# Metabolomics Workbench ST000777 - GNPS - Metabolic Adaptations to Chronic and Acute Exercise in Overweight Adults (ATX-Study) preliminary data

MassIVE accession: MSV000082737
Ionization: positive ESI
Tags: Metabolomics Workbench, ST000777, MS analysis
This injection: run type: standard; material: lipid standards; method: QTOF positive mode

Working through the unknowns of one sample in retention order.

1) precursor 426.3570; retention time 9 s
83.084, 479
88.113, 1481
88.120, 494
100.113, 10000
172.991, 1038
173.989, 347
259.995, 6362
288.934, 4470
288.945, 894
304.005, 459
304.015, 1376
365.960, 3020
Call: Ion formula probably C25H48NO4+.

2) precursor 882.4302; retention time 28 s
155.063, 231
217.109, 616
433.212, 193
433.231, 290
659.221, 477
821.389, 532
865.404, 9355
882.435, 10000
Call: [2M+NH4]+ of C20H32O10; best candidate, uncertain: 1,4,7,14,17,20-hexaoxacyclohexacosane-8,13,21,26-tetrone, O=C1CCCCC(=O)OCCOCCOC(=O)CCCCC(=O)OCCOCCO1. Another ion of the same compound would help confirm this.
Fragment ions: 217.109 C10H17O5+; 865.404 C40H65O20+ (NH3 lost); 882.435 C40H68NO20+ (precursor)

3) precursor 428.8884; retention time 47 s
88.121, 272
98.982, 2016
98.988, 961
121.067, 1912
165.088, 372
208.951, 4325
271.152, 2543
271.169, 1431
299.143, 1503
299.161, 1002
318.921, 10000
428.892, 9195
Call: Ion formula probably C9H16Cl6O4P+. Another ion of the same compound would help confirm this.

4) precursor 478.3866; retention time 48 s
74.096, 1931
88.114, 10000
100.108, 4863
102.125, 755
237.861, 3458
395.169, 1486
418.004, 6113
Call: Ion formula probably C29H52NO4+.

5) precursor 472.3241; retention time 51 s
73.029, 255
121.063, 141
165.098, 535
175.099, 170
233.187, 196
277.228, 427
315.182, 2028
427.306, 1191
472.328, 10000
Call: Precursor loses CH3NO to 427.306. Low-mass fragments fit 73.029 C3H5O2+.

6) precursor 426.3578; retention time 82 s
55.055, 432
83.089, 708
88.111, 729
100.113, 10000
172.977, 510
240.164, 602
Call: Ion formula probably C25H48NO4+.
Fragment ions: 55.055 C4H7+; 88.111 C5H14N+; 100.113 C6H14N+

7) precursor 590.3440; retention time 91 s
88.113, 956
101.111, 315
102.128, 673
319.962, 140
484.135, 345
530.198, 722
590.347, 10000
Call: Low-mass fragments fit 102.128 C6H16N+, 88.113 C5H14N+.

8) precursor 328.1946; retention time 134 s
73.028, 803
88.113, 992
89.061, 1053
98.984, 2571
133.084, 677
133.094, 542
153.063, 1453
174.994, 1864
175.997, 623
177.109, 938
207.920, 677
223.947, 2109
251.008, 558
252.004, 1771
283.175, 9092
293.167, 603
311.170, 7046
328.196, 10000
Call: Tentatively O=COCCOCCOCCOCCOCCOCCO or a related isomer (C13H26O8, [M+NH4]+).
Ranked candidates for C13H26O8 [M+NH4]+: O=COCCOCCOCCOCCOCCOCCO, p=40%; not listed, p=60%
Fragment ions: 73.028 C3H5O2+; 89.061 C4H9O2+; 283.175 C12H27O7+ (CH3NO lost); 311.170 C13H27O8+ (NH3 lost); 328.196 C13H30NO8+ (precursor)

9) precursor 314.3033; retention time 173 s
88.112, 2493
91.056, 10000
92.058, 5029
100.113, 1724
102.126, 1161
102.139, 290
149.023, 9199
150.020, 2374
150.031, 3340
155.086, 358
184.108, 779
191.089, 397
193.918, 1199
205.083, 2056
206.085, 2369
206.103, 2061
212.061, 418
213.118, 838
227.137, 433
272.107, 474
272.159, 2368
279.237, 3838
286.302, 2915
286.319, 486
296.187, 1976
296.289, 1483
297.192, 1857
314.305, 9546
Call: Ion formula probably C19H40NO2+. This scan alone may not settle the call. Much of the strong signal is not assigned to this ion.

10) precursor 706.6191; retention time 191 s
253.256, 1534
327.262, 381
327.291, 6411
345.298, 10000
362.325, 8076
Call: Tentatively the lipid MG 17:0 (C20H40O4, [2M+NH4]+). Another ion of the same compound would help confirm this.
Fragment ions: 327.291 C20H39O3+; 345.298 C20H41O4+; 362.325 C20H44NO4+

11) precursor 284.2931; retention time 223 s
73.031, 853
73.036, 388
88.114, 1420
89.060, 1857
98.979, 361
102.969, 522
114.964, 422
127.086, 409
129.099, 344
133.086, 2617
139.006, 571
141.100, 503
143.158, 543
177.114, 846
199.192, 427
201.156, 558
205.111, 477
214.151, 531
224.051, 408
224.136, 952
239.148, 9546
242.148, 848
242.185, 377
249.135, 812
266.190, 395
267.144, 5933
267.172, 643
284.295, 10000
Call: Ion formula probably C18H38NO+. Much of the strong signal is not assigned to this ion.

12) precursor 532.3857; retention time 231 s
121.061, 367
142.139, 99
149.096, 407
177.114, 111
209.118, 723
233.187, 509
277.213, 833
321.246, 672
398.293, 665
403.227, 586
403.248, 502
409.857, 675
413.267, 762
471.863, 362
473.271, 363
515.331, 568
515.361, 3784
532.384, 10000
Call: Precursor loses NH3 to 515.361.

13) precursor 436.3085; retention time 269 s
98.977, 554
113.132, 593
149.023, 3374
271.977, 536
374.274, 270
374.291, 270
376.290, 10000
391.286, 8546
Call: Precursor loses C2H4O2 to 376.290. Low-mass fragments fit 113.132 C8H17+. Candidate ion formulas, none certain: C22H46NO5S+ (score 0.46, explains 93%).

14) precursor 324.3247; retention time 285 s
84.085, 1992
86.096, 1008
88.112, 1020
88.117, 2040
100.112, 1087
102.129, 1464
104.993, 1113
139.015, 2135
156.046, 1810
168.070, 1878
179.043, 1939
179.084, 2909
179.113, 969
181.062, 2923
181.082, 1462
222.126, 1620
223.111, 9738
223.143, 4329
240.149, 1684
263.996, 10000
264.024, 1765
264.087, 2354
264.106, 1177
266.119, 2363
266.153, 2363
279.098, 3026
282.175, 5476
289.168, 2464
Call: Low-mass fragments fit 102.129 C6H16N+, 100.112 C6H14N+, 88.112 C5H14N+, 86.096 C5H12N+.

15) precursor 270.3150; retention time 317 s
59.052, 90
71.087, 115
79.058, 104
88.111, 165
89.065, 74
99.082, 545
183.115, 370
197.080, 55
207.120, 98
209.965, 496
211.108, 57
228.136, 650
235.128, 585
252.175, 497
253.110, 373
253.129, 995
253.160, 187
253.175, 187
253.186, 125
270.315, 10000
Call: Composition C18H40N+; not identified further.

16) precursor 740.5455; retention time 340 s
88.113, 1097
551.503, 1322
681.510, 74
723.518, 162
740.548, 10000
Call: Ion formula probably C38H79NO10P+.
Fragment ions: 551.503 C35H67O4+ (C3H12NO6P lost); 681.510 C36H74O9P+ (C2H5NO lost); 723.518 C38H76O10P+ (NH3 lost); 740.548 C38H79NO10P+ (precursor)

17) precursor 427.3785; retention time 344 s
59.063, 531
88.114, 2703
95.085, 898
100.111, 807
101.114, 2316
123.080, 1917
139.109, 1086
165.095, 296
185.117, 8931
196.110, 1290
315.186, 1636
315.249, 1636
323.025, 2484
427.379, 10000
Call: Ion formula probably C26H51O4+. This scan alone may not settle the call.

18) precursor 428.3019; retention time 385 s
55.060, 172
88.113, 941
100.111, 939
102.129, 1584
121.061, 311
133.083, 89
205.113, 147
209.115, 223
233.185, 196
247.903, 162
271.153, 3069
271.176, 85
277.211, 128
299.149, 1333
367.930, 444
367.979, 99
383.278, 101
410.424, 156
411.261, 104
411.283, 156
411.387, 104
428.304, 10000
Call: Low-mass fragments fit 102.129 C6H16N+, 100.111 C6H14N+, 88.113 C5H14N+.

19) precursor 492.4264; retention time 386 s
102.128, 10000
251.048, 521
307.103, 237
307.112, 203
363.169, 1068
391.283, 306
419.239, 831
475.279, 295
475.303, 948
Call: Low-mass fragments fit 102.128 C6H16N+. Candidate ion formulas, none certain: C27H58NO6+ (score 0.16, explains 36%).
